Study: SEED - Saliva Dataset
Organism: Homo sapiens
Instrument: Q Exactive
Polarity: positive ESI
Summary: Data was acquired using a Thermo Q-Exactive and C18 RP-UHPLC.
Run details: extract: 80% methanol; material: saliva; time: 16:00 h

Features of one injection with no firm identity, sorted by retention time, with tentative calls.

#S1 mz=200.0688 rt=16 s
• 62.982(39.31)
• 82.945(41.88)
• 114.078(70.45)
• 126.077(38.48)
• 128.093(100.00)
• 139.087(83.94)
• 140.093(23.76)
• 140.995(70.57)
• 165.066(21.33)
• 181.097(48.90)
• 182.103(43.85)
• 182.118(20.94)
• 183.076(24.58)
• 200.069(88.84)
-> Mass differences fit C3H9N to 140.995. Ion formula probably C7H15KNO3+. Another ion of the same compound would help confirm this.

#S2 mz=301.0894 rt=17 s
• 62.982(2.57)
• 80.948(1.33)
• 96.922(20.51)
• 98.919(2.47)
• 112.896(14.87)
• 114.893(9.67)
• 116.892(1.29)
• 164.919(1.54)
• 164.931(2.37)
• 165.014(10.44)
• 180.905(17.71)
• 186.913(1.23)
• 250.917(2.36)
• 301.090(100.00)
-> Ion formula probably C11H18NaO8+. Another ion of the same compound would help confirm this.

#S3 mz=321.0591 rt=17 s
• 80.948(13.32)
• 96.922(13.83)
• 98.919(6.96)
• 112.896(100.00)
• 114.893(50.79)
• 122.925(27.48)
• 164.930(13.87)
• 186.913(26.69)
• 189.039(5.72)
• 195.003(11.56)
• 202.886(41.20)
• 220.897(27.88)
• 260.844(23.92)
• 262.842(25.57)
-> Likely inorganic or metal-containing ion.

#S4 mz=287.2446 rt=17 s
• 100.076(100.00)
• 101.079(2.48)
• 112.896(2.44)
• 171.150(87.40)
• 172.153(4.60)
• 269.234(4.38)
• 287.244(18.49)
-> Main product ions: 269.234 C14H29N4O+, 171.150 C9H19N2O+, 100.076 C5H10NO+. Likely N1,N12-Diacetylspermine, CC(=O)NCCCNCCCCNCCCNC(C)=O (C14H30N4O2, [M+H]+). Likely class: Carboximidic acids and derivatives.
Ranked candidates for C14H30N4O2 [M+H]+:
N1,N12-Diacetylspermine, CC(=O)NCCCNCCCCNCCCNC(C)=O 73%
not listed 27%

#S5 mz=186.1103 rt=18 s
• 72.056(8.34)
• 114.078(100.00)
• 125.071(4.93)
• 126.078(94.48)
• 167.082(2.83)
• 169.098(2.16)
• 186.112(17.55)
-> The ion is C7H17NNaO3+. Another ion of the same compound would help confirm this. Some main peaks are unassigned, so the spectrum may be mixed.

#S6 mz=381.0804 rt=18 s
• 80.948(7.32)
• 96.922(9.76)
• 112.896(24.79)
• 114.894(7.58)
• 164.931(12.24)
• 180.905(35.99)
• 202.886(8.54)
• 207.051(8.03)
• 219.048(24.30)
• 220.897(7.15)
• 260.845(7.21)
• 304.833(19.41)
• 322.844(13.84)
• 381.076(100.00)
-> Likely inorganic or metal-containing ion.

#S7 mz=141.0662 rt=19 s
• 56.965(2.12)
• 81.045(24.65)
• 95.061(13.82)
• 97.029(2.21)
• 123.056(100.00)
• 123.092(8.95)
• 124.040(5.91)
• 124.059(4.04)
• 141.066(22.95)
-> Mass differences fit H2O to 123.056, CH2O2 to 95.061, C2H4O2 to 81.045. Tentatively imidazole propionate, O=C(O)CCc1c[nH]cn1 (C6H8N2O2, [M+H]+). Likely class: Azoles.
Ranked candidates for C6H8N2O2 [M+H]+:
imidazole propionate, O=C(O)CCc1c[nH]cn1 52%
2-(1,2-dihydropyrazin-2-yl)acetic acid, O=C(O)CC1C=NC=CN1 5%
not listed 43%

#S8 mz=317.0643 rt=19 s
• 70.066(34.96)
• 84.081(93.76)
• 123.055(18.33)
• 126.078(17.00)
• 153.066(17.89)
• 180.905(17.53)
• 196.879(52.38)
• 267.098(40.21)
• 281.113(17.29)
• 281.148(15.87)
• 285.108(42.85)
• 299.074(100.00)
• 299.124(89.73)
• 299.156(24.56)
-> Low-mass fragments fit 153.066 C7H9N2O2+, 84.081 C5H10N+, 70.066 C4H8N+. Often a marker: 84.081 (lysine or pipecolate immonium), 70.066 (proline immonium); isomers are possible.

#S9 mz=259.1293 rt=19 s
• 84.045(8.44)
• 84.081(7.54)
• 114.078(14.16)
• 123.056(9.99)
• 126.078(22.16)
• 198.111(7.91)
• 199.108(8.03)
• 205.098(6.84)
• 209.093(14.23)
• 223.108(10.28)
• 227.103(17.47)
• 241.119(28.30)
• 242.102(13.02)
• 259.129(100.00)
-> Mass differences fit NH3 to 242.102, H2O to 241.119, CH4O to 227.103, 2 H2O to 223.108. Assigned ions: 241.119 C11H17N2O4+, 227.103 C10H15N2O4+. Ion C11H19N2O5+, likely [M+H]+ of C11H18N2O5; structure open.

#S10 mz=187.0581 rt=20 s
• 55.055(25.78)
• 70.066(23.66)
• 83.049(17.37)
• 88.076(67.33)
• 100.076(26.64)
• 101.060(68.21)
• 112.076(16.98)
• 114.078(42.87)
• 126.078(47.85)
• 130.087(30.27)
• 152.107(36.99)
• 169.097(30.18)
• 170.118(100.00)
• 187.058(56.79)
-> Low-mass fragments fit 101.060 C5H9O2+, 55.055 C4H7+.

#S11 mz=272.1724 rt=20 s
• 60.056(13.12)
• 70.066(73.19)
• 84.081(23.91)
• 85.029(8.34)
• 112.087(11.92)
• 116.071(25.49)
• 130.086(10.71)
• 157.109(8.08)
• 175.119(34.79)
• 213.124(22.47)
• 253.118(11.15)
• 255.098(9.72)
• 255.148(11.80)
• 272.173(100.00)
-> [M+H]+ of C11H21N5O3; probably Prolylarginine, N=C(N)NCCCC(NC(=O)C1CCCN1)C(=O)O or a near isomer. Likely class: Carboxylic acids and derivatives.
Ranked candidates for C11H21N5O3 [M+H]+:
NC(N)=NCCCC(N)C(=O)N1CCCC1C(=O)O 26%
Prolylarginine, N=C(N)NCCCC(NC(=O)C1CCCN1)C(=O)O 11%
not listed 63%

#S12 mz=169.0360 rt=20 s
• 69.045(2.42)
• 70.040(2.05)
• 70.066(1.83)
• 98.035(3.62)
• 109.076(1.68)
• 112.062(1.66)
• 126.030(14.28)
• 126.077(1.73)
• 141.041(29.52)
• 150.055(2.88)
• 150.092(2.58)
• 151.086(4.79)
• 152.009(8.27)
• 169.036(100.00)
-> Mass differences fit NH3 to 152.009, CO to 141.041, HNCO to 126.030. Fragments: 141.041 C4H5N4O2+, 126.030 C4H4N3O2+, 98.035 C3H4N3O+, 69.045 C3H5N2+. Likely Uric acid, O=c1[nH]c(=O)c2[nH]c(O)nc2[nH]1 (C5H4N4O3, [M+H]+). Likely class: Imidazopyrimidines.
Ranked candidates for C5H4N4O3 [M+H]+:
Uric acid, O=c1[nH]c(=O)c2[nH]c(O)nc2[nH]1 85%
2,4-dihydro-1H-pyrazolo[4,3-d]pyrimidine-3,5,7-trione, O=c1[nH]c(=O)c2[nH][nH]c(=O)c2[nH]1 4%
not listed 11%

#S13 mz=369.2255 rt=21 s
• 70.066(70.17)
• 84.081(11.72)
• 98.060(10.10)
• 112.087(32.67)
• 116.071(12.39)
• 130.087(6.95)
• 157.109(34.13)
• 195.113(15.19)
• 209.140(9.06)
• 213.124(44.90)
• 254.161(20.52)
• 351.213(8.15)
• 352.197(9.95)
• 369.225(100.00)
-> Fragments: 254.161 C11H20N5O2+, 213.124 C10H17N2O3+, 195.113 C10H15N2O2+, 157.109 C6H13N4O+, 112.087 C5H10N3+, 70.066 C4H8N+. [M+H]+ of C16H28N6O4; probably H-arg-pro-pro-oh sulfate salt, NC(N)=NCCCC(N)C(=O)N1CCCC1C(=O)N1CCCC1C(=O)O or a near isomer. Likely class: Polypeptides.
Ranked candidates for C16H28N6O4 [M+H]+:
H-arg-pro-pro-oh sulfate salt, NC(N)=NCCCC(N)C(=O)N1CCCC1C(=O)N1CCCC1C(=O)O 75%
not listed 25%

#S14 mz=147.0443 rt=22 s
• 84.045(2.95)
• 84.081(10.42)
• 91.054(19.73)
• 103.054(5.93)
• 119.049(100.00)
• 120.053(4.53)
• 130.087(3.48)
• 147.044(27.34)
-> Mass differences fit CO to 119.049. Low-mass fragments fit 103.054 C8H7+, 91.054 C7H7+, 84.081 C5H10N+. Often a marker: 91.054 (benzyl or tropylium); isomers are possible.

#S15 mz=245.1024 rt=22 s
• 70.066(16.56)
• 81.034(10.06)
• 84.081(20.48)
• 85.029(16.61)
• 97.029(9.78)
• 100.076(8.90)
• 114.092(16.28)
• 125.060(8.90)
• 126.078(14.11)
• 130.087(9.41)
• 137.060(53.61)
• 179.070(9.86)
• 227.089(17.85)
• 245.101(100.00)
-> Low-mass fragments fit 114.092 C6H12NO+, 85.029 C4H5O2+, 84.081 C5H10N+, 81.034 C5H5O+, 70.066 C4H8N+. Often a marker: 84.081 (lysine or pipecolate immonium), 70.066 (proline immonium); isomers are possible.

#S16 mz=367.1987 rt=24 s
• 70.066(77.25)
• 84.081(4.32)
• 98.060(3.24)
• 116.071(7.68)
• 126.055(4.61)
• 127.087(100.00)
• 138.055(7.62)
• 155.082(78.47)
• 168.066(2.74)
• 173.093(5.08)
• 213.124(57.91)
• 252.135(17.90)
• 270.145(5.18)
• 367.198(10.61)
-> Peaks explained: 155.082 C7H11N2O2+, 127.087 C6H11N2O+, 70.066 C4H8N+. [M+H]+ of C17H26N4O5; a weak lead is NCC(=O)N1CCCC1C(=O)N1CCCC1C(=O)N1CCCC1C(=O)O or something close to it. Likely class: Polypeptides.
Ranked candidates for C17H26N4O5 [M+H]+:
NCC(=O)N1CCCC1C(=O)N1CCCC1C(=O)N1CCCC1C(=O)O 65%
not listed 35%

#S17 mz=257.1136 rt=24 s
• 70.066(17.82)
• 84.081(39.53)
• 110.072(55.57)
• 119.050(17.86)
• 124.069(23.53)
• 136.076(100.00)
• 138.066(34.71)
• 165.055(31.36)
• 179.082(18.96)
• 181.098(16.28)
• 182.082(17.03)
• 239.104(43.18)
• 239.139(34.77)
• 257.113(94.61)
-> Mass differences fit H2O to 239.104, C2H5NO2 to 182.082. Fragments: 239.104 C11H15N2O4+, 136.076 C8H10NO+. Ion formula probably C11H17N2O5+. Likely class: Carboxylic acids and derivatives.
Ranked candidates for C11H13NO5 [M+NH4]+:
O=C(CO)NC(Cc1ccc(O)cc1)C(=O)O 26%
not listed 74%

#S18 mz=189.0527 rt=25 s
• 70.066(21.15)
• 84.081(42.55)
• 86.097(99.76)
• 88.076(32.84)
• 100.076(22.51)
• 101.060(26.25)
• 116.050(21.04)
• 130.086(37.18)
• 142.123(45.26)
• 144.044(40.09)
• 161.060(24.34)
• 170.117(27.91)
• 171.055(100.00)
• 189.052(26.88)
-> Low-mass fragments fit 116.050 C8H6N+, 101.060 C5H9O2+, 84.081 C5H10N+, 70.066 C4H8N+. Often a marker: 84.081 (lysine or pipecolate immonium), 70.066 (proline immonium); isomers are possible.

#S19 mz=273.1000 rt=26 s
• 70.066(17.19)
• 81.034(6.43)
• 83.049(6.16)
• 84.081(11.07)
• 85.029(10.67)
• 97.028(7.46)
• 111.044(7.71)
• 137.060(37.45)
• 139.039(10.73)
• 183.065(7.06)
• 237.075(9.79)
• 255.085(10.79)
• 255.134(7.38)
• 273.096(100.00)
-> Low-mass fragments fit 85.029 C4H5O2+, 84.081 C5H10N+, 83.049 C5H7O+, 81.034 C5H5O+, 70.066 C4H8N+. Often a marker: 84.081 (lysine or pipecolate immonium), 70.066 (proline immonium); isomers are possible. Candidate ion formulas, none certain: C11H18N2O4P+ 0.10.

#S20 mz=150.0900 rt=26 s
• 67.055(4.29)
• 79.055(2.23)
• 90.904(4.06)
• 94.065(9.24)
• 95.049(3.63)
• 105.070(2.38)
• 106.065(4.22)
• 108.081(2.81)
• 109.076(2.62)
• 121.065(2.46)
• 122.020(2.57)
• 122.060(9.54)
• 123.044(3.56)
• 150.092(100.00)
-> Ion C9H12NO+, likely [M+H]+ of C9H11NO; structure open.

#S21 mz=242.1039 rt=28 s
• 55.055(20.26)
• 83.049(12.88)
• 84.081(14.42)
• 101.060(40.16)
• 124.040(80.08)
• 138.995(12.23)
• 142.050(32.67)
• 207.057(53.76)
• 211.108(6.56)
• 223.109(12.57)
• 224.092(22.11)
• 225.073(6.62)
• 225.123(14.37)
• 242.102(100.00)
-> Ion C11H16NO5+, likely [M+H]+ of C11H15NO5; structure open.

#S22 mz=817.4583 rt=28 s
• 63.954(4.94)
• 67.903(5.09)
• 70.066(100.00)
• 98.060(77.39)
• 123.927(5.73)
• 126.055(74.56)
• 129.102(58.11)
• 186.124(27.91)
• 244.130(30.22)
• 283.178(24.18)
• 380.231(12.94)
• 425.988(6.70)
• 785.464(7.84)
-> Ion C38H61N10O10+, likely [M+H]+ of C38H60N10O10; structure open. Likely class: Polypeptides.

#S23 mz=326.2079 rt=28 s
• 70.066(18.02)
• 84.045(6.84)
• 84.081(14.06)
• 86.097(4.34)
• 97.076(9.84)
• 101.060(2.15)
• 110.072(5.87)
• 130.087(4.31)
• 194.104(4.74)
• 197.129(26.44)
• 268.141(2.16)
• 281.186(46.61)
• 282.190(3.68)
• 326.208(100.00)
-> Mass differences fit CH3NO to 281.186. Ion C16H28N3O4+, likely [M+H]+ of C16H27N3O4; structure open. This scan alone may not settle the call.
Ranked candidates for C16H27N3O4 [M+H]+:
Ile-Pro-Pro, CCC(C)C(N)C(=O)N1CCCC1C(=O)N1CCCC1C(=O)O 40%
Leu-Pro-Pro, CC(C)CC(N)C(=O)N1CCCC1C(=O)N1CCCC1C(=O)O 9%
not listed 51%

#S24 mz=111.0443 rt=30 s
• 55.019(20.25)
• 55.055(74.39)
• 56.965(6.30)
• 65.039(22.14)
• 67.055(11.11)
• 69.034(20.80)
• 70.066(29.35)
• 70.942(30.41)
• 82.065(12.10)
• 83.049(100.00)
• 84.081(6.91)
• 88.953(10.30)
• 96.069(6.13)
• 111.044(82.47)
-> Mass differences fit CO to 83.049, C2H2O to 69.034, CO2 to 67.055, CH2O2 to 65.039. Low-mass fragments fit 83.049 C5H7O+, 69.034 C4H5O+, 65.039 C5H5+, 55.055 C4H7+, 55.019 C3H3O+.

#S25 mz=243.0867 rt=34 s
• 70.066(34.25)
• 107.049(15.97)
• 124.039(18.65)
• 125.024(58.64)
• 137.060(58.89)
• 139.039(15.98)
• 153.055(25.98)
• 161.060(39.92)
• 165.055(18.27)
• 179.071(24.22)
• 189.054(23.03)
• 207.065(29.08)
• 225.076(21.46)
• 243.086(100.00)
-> Mass differences fit H2O to 225.076, 2 H2O to 207.065, 3 H2O to 189.054, CH2O2 + H2O to 179.071. Low-mass fragments fit 153.055 C8H9O3+, 139.039 C7H7O3+, 125.024 C6H5O3+, 124.039 C6H6NO2+, 70.066 C4H8N+. Often a marker: 70.066 (proline immonium); isomers are possible.

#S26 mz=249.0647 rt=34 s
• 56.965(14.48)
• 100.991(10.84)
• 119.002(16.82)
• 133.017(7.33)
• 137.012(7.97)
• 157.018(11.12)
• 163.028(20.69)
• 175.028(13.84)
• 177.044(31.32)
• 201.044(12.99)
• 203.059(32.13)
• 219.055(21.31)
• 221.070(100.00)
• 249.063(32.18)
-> Likely calcium adduct ion: CaC8H17O6+.

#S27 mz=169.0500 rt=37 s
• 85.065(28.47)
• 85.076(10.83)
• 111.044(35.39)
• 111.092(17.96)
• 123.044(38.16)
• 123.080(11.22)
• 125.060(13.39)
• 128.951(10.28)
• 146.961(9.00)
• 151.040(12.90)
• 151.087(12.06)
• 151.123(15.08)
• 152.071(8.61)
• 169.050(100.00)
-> Mass differences fit H2O to 151.040, CO2 to 125.060, CH2O2 to 123.044. Low-mass fragments fit 123.044 C7H7O2+, 111.044 C6H7O2+.

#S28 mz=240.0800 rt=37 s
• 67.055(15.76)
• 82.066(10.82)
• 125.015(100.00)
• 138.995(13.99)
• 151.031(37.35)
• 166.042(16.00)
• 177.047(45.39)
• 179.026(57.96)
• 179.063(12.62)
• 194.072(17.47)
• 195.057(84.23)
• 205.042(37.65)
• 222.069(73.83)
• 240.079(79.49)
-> Mass differences fit H2O to 222.069. Likely Hydroxynorketamine, NC1(c2ccccc2Cl)CCCC(O)C1=O (C12H14ClNO2, [M+H]+).
Ranked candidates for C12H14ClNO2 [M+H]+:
Hydroxynorketamine, NC1(c2ccccc2Cl)CCCC(O)C1=O 70%
2-amino-2-(2-chlorophenyl)-5-hydroxycyclohexan-1-one, NC1(c2ccccc2Cl)CCC(O)CC1=O 5%
not listed 25%

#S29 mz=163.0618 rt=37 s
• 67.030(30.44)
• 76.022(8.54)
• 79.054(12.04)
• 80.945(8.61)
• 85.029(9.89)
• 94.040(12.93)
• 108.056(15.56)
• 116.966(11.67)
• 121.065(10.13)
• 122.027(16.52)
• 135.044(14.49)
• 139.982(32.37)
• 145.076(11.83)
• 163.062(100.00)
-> Ion formula probably C7H7N4O+. This scan alone may not settle the call.
